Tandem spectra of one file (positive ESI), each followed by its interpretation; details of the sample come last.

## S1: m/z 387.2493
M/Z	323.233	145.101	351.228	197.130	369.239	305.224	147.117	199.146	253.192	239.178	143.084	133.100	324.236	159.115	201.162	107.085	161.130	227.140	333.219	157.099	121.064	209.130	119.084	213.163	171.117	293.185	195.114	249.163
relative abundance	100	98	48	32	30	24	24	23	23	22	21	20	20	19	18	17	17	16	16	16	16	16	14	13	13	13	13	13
Mass differences fit H2O to 369.239, 2 H2O to 351.228, 3 H2O to 333.219, CH2O2 + H2O to 323.233. Formula candidates: C19H35N2O6+, score 0.74. Top candidate: [M+H]+ of C19H34N2O6. Under C19H35N2O6+: peaks explained: 369.239 C19H33N2O5+, 351.228 C19H31N2O4+, 333.219 C19H29N2O3+, 323.233 C18H31N2O3+, 305.224 C18H29N2O2+, 293.185 C16H25N2O3+, 253.192 C14H25N2O2+, 239.178 C13H23N2O2+, 227.140 C11H19N2O3+, 213.163 C16H21+, 209.130 C11H17N2O2+, 201.162 C15H21+, 197.130 C10H17N2O2+, 195.114 C10H15N2O2+, 171.117 C13H15+, 147.117 C11H15+, 145.101 C11H13+, 143.084 C11H11+, 133.100 C10H13+, 121.064 C8H9O+, 107.085 C8H11+. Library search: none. Retention time: 361 s.

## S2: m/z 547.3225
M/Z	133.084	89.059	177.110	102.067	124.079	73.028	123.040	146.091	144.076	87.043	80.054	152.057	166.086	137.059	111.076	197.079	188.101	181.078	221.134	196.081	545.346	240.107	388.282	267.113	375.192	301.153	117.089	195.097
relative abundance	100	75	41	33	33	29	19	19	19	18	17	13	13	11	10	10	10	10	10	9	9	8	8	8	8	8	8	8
Low-mass fragments fit 146.091 C5H12N3O2+, 144.076 C5H10N3O2+, 89.059 C4H9O2+, 87.043 C4H7O2+, 73.028 C3H5O2+. Possible markers: 89.059 (polyethylene glycol unit). Formula: undetermined. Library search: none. Retention time: 354 s.

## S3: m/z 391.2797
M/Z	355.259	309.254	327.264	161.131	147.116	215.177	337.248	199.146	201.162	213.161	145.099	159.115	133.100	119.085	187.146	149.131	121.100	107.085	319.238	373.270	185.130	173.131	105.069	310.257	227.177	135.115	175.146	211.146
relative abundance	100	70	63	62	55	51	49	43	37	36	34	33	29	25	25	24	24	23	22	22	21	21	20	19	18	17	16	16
Mass differences fit H2O to 373.270, 2 H2O to 355.259, 3 H2O to 337.248, CH2O2 + H2O to 327.264. Formula: undetermined. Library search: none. Retention time: 356 s.

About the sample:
Organism: Homo sapiens
MS platform: maXis
Sample: method: C18 RP-UHPLC, positive ESI, Bruker maXis Impact HD; material: feces (swab extract); extract: 90% ethanol, resuspended in 50% methanol
Title: feeding study
Accession: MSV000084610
